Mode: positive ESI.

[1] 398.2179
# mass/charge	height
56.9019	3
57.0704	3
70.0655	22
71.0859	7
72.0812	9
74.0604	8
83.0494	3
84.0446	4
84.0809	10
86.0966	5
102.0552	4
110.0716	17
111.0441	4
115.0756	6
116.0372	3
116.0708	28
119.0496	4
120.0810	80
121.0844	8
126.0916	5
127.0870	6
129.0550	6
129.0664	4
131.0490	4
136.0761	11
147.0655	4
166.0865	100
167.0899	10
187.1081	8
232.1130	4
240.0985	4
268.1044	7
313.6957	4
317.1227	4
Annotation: Best ion formula, uncertain: C20H32NO7+. Estimated probability 0.68. Retention time: 0.5 min.
Peaks: m/z 70.0655 C4H8N+; m/z 71.0859 C5H11+; m/z 72.0812 C4H10N+; m/z 74.0604 C3H8NO+; m/z 84.0446 C4H6NO+; m/z 84.0809 C5H10N+; m/z 86.0966 C5H12N+; m/z 111.0441 C6H7O2+; m/z 115.0756 C6H11O2+; m/z 116.0708 C5H10NO2+; m/z 120.0810 C8H10N+; m/z 126.0916 C7H12NO+; m/z 129.0550 C6H9O3+; m/z 136.0761 C8H10NO+; m/z 147.0655 C6H11O4+; m/z 166.0865 C9H12NO2+
Chance of each structure for C20H31NO7 [M+H]+: 0.35 Echimidine, CC=C(C)C(=O)OC1CCN2CC=C(COC(=O)C(O)(C(C)O)C(C)(C)O)C12; 0.65 other

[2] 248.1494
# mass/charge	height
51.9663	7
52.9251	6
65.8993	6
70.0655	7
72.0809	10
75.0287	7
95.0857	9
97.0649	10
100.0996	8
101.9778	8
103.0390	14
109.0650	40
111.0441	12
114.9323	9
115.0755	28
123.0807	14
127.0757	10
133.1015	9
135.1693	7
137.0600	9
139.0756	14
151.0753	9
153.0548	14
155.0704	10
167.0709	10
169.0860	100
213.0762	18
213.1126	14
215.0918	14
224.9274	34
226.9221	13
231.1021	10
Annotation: C11H22NO5+; most likely C11H18O5 as [M+NH4]+. No structure assigned. Estimated probability 0.88. Retention time: 1.1 min.
Peaks: m/z 95.0857 C7H11+; m/z 97.0649 C6H9O+; m/z 103.0390 C4H7O3+; m/z 109.0650 C7H9O+; m/z 111.0441 C6H7O2+; m/z 115.0755 C6H11O2+; m/z 127.0757 C7H11O2+; m/z 133.1015 C10H13+; m/z 137.0600 C8H9O2+; m/z 139.0756 C8H11O2+; m/z 151.0753 C9H11O2+ (loss of C2H11NO3); m/z 153.0548 C8H9O3+ (loss of C3H13NO2); m/z 155.0704 C8H11O3+ (loss of C3H11NO2); m/z 167.0709 C9H11O3+ (loss of C2H11NO2); m/z 169.0860 C9H13O3+ (loss of C2H9NO2); m/z 213.1126 C11H17O4+ (loss of H2O + NH3)

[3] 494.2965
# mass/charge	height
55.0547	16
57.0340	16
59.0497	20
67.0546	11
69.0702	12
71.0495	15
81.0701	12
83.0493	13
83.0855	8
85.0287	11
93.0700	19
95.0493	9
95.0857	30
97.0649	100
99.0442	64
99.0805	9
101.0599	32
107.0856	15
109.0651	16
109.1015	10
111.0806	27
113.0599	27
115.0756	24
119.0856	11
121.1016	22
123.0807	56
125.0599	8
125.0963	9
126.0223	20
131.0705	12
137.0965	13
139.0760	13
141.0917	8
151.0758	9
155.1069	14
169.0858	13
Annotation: C23H44NO10+; most likely C23H40O10 as [M+NH4]+. No structure assigned. Estimated probability 0.82. Retention time: 3.7 min.
Peaks: m/z 55.0547 C4H7+; m/z 57.0340 C3H5O+; m/z 59.0497 C3H7O+; m/z 67.0546 C5H7+; m/z 69.0702 C5H9+; m/z 71.0495 C4H7O+; m/z 81.0701 C6H9+; m/z 83.0493 C5H7O+; m/z 83.0855 C6H11+; m/z 85.0287 C4H5O2+; m/z 93.0700 C7H9+; m/z 95.0493 C6H7O+; m/z 95.0857 C7H11+; m/z 97.0649 C6H9O+; m/z 99.0442 C5H7O2+; m/z 99.0805 C6H11O+; m/z 101.0599 C5H9O2+; m/z 107.0856 C8H11+; m/z 109.0651 C7H9O+; m/z 109.1015 C8H13+; m/z 111.0806 C7H11O+; m/z 113.0599 C6H9O2+; m/z 115.0756 C6H11O2+; m/z 119.0856 C9H11+; m/z 125.0599 C7H9O2+; m/z 125.0963 C8H13O+; m/z 131.0705 C6H11O3+; m/z 137.0965 C9H13O+; m/z 139.0760 C8H11O2+; m/z 141.0917 C8H13O2+; m/z 151.0758 C9H11O2+; m/z 155.1069 C9H15O2+; m/z 169.0858 C9H13O3+

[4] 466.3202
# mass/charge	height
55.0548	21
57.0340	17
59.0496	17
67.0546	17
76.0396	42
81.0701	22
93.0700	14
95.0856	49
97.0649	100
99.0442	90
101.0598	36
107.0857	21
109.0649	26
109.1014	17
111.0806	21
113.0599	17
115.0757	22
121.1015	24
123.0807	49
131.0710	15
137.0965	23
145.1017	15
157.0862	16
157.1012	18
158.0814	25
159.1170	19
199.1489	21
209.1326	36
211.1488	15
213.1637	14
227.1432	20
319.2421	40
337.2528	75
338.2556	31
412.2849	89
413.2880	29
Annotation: [M+H]+ of C26H43NO6; a weak lead is glycocholic acid, CC(CCC(=O)NCC(=O)O)C1CCC2C3C(O)CC4CC(O)CCC4(C)C3CC(O)C12C or something close to it. A better scan would help confirm this. Estimated probability 0.66. Retention time: 3.9 min.
Peaks: m/z 55.0548 C4H7+; m/z 57.0340 C3H5O+; m/z 59.0496 C3H7O+; m/z 67.0546 C5H7+; m/z 76.0396 C2H6NO2+; m/z 81.0701 C6H9+; m/z 93.0700 C7H9+; m/z 95.0856 C7H11+; m/z 97.0649 C6H9O+; m/z 99.0442 C5H7O2+; m/z 101.0598 C5H9O2+; m/z 107.0857 C8H11+; m/z 109.0649 C7H9O+; m/z 109.1014 C8H13+; m/z 111.0806 C7H11O+; m/z 113.0599 C6H9O2+; m/z 115.0757 C6H11O2+; m/z 131.0710 C6H11O3+; m/z 137.0965 C9H13O+; m/z 145.1017 C11H13+; m/z 157.0862 C8H13O3+; m/z 157.1012 C12H13+; m/z 158.0814 C7H12NO3+; m/z 159.1170 C12H15+; m/z 199.1489 C15H19+; m/z 209.1326 C16H17+; m/z 211.1488 C16H19+; m/z 213.1637 C16H21+; m/z 227.1432 C16H19O+; m/z 319.2421 C24H31+; m/z 337.2528 C24H33O+; m/z 412.2849 C26H38NO3+ (loss of 3 H2O)
Chance of each structure for C26H43NO6 [M+H]+: 0.46 glycocholic acid, CC(CCC(=O)NCC(=O)O)C1CCC2C3C(O)CC4CC(O)CCC4(C)C3CC(O)C12C; 0.04 CC(CCC(=O)NCC(=O)O)C1CCC2C3(O)CCC4CC(O)CCC4(C)C3CC(O)C12C; 0.50 other

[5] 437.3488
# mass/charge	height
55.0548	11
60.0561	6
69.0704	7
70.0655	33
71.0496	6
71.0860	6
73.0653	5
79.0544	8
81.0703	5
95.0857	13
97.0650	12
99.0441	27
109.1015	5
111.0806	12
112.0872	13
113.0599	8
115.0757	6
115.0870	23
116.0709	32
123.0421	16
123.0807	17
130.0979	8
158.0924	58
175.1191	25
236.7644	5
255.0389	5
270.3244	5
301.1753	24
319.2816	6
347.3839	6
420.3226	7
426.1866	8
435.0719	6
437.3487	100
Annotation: Likely the lipid FA 18:2 amide of arginine (C24H44N4O3, [M+H]+). Estimated probability 0.71. Retention time: 4.8 min.
Peaks: m/z 55.0548 C4H7+; m/z 69.0704 C5H9+; m/z 70.0655 C4H8N+; m/z 71.0496 C4H7O+; m/z 71.0860 C5H11+; m/z 73.0653 C4H9O+; m/z 79.0544 C6H7+; m/z 81.0703 C6H9+; m/z 95.0857 C7H11+; m/z 97.0650 C6H9O+; m/z 99.0441 C5H7O2+; m/z 109.1015 C8H13+; m/z 111.0806 C7H11O+; m/z 112.0872 C5H10N3+; m/z 113.0599 C6H9O2+; m/z 115.0757 C6H11O2+; m/z 115.0870 C5H11N2O+; m/z 116.0709 C5H10NO2+; m/z 123.0421 C5H5N3O+•; m/z 130.0979 C5H12N3O+; m/z 158.0924 C6H12N3O2+; m/z 175.1191 C6H15N4O2+; m/z 420.3226 C24H42N3O3+ (loss of NH3); m/z 437.3487 precursor

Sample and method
Sample origin: Mus musculus
Instrument: Q Exactive
Material: feces
Treatment: mono-colonized with Clostridium ramosum
Dataset: Mono-Colonized GF Reporter Mice
Keywords: Germ-free, Mouse
